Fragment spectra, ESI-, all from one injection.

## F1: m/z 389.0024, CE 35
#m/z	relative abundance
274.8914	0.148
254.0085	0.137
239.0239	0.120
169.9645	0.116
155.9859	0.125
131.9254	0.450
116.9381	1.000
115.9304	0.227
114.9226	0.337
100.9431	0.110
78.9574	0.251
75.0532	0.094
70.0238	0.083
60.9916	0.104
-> Likely inorganic or metal-containing ion. Confidence 0.65. RT = 13.6 min

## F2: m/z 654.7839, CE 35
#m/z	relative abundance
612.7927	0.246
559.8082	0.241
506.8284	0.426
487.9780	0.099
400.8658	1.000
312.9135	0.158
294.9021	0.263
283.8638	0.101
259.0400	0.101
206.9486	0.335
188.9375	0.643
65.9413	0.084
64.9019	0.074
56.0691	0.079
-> Likely inorganic or metal-containing ion. Confidence 0.65. RT = 16.6 min

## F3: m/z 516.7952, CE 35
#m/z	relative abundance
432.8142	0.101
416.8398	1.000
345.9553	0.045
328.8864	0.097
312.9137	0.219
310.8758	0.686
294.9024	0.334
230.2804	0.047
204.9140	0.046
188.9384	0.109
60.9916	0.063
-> Likely inorganic or metal-containing ion. Confidence 0.80. RT = 17.0 min

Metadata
Species: Mus musculus
MS platform: Thermo Q Exactive Orbitrap
Study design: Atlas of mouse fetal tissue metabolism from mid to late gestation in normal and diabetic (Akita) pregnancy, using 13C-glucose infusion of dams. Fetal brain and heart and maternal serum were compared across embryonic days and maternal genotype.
This injection: material: maternal serum; treatment: 13C-glucose infusion of dam for 3 hours; time: embryonic day 12; genotype: Akita diabetic dam; health: diabetic pregnancy (hyperglycemic)
Title: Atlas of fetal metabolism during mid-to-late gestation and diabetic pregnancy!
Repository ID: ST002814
